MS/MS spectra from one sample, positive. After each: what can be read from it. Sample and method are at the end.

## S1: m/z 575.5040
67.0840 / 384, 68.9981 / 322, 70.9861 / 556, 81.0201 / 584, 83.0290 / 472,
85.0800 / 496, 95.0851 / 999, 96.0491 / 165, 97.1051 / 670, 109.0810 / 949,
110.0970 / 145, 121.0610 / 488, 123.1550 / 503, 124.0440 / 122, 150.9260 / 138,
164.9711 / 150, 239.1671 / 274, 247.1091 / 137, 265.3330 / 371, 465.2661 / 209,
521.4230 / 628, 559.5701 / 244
The ion is C37H67O4+. A better scan would help confirm this. Some main peaks are unassigned, so the spectrum may be mixed. Retention time: 28.9 min.

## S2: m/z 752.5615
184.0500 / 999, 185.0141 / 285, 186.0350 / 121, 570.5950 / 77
Best ion formula, uncertain: C43H79NO7P+. A better scan would help confirm this. Retention time: 28.9 min.

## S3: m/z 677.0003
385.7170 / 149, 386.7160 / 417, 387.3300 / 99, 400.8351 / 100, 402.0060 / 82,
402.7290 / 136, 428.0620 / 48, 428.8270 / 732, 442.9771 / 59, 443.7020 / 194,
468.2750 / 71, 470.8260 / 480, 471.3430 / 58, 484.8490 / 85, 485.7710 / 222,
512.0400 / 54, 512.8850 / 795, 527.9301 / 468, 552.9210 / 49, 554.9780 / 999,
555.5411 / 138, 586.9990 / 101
Reads as inorganic or metal-containing ion. Retention time: 28.9 min.

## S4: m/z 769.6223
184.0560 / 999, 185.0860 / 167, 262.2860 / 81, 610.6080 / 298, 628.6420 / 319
Best ion formula, uncertain: C44H86N2O6P+. A better scan would help confirm this. Some main peaks are unassigned, so the spectrum may be mixed. Retention time: 28.9 min.

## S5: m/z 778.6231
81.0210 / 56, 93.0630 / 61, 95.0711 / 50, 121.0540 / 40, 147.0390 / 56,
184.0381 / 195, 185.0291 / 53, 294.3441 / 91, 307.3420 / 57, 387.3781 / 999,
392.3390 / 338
Best ion formula, uncertain: C43H87NO8P+. The selected precursor is its M+2 isotope peak. Retention time: 28.9 min.

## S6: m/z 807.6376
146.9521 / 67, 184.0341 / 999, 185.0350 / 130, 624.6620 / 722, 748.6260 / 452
Best ion formula, uncertain: C45H89N2NaO6P+. A better scan would help confirm this. Retention time: 28.9 min.

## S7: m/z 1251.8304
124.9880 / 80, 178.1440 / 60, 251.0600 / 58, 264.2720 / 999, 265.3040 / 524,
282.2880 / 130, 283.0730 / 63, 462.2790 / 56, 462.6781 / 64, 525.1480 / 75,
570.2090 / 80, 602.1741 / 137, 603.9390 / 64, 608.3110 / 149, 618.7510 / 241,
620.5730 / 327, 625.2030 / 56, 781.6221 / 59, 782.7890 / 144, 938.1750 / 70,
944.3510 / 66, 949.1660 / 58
C64H119N2O21+; most likely C64H118N2O21 as [M+H]+. No structure assigned. Some main peaks are unassigned, so the spectrum may be mixed. Retention time: 28.9 min.

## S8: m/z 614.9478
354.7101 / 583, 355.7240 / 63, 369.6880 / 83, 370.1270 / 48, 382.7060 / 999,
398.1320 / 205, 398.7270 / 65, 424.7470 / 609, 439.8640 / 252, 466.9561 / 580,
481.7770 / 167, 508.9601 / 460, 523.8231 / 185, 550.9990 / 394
Reads as inorganic or metal-containing ion. Retention time: 28.9 min.

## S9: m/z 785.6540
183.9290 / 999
Best ion formula, uncertain: C45H90N2O6P+. Some main peaks are unassigned, so the spectrum may be mixed. Retention time: 28.9 min.

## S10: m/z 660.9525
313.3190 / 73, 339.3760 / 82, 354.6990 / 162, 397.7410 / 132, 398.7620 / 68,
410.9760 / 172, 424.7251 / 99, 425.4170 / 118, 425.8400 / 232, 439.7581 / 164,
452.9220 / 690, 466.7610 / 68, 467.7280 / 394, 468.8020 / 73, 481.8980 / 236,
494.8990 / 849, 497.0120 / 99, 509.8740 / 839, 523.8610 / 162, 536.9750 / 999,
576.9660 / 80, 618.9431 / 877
Reads as inorganic or metal-containing ion. Retention time: 28.9 min.

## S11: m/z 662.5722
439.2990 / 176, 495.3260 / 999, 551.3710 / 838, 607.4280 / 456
Best ion formula, uncertain: C41H76NO5+. A better scan would help confirm this. Some main peaks are unassigned, so the spectrum may be mixed. Retention time: 28.9 min.

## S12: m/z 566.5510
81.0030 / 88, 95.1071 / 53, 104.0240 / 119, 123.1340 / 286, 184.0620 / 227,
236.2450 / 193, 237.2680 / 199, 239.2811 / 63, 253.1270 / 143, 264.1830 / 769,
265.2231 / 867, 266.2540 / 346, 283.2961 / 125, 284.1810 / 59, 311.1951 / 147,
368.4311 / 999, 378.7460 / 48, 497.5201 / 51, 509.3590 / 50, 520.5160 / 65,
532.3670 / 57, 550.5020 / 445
Best ion formula, uncertain: C36H72NO3+. A better scan would help confirm this. Some main peaks are unassigned, so the spectrum may be mixed. Retention time: 28.9 min.

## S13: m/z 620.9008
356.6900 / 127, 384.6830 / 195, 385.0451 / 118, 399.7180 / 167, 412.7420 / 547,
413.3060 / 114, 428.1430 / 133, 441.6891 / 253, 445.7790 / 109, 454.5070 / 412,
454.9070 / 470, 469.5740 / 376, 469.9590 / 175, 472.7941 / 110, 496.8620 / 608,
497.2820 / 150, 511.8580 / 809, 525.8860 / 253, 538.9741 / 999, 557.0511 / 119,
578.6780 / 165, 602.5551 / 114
Reads as inorganic or metal-containing ion. Retention time: 28.9 min.

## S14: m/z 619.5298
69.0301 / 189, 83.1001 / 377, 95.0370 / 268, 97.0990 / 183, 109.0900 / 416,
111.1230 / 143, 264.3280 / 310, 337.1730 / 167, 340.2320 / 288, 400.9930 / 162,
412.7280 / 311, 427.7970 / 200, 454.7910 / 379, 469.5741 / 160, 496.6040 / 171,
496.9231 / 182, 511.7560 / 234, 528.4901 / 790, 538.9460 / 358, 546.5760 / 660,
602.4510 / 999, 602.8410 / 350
Best ion formula, uncertain: C39H71O5+. A better scan would help confirm this. Some main peaks are unassigned, so the spectrum may be mixed. Retention time: 28.9 min.

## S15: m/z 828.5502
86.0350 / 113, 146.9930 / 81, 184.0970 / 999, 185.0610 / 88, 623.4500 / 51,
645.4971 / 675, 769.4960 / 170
Probably PC 38:6, C46H80NO8P, as [M+Na]+. Another ion of the same compound would help confirm this. Retention time: 28.9 min.
Peaks:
184.0970 C9H14NO3+

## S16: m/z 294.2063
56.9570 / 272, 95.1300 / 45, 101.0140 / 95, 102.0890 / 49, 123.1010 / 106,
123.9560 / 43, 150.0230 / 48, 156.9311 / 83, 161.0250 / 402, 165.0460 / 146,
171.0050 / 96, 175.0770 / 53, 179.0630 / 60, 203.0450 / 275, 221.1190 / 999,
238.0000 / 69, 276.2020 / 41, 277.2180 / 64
Best ion formula, uncertain: C17H28NO3+. Retention time: 28.9 min.

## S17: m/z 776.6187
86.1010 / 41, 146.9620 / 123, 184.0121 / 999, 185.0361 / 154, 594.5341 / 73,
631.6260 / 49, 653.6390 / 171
Best ion formula, uncertain: C43H87NO8P+. A better scan would help confirm this. Retention time: 28.9 min.
Peaks:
185.0361 C8H10O3P+

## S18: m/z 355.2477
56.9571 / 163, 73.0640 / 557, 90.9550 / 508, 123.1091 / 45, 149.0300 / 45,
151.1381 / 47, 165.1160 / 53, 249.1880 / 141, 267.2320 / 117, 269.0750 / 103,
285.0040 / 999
Best ion formula, uncertain: C20H35O5+. Another ion of the same compound would help confirm this. Some main peaks are unassigned, so the spectrum may be mixed. Retention time: 28.9 min.

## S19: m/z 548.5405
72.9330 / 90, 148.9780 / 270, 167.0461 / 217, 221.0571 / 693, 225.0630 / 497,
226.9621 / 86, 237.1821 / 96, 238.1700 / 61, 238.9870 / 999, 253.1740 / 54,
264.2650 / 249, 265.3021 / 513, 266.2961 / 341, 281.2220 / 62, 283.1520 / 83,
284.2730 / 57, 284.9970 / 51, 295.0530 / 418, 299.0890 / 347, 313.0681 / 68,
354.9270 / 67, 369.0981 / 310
The ion is C36H70NO2+. A better scan would help confirm this. Some main peaks are unassigned, so the spectrum may be mixed. Retention time: 28.9 min.

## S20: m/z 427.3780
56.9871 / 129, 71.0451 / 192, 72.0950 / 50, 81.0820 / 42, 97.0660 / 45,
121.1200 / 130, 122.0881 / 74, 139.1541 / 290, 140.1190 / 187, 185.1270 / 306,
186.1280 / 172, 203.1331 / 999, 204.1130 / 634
The ion is C26H51O4+. A better scan would help confirm this. Some main peaks are unassigned, so the spectrum may be mixed. Retention time: 28.9 min.

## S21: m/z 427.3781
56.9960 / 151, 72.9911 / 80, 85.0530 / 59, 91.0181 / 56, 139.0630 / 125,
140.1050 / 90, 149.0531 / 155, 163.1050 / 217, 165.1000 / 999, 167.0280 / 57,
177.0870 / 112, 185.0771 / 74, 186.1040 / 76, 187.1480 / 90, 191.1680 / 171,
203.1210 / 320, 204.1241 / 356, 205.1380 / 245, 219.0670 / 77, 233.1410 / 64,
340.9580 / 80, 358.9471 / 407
The ion is C26H51O4+. A better scan would help confirm this. Some main peaks are unassigned, so the spectrum may be mixed. Retention time: 28.9 min.

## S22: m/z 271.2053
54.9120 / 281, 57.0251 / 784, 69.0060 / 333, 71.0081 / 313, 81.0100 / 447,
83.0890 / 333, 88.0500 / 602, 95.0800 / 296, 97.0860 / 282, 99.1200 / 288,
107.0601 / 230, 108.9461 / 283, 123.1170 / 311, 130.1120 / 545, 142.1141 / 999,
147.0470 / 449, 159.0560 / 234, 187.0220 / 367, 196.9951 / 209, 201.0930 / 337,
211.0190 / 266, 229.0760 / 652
Formula: undetermined. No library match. Retention time: 28.9 min.

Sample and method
Organism or sample type: Homo sapiens
Mass spectrometer: Orbitrap Eclipse
Run details: material: plasma (NIST SRM 1950 reference material); method: MS/MS in quadrupole linear ion trap
Study: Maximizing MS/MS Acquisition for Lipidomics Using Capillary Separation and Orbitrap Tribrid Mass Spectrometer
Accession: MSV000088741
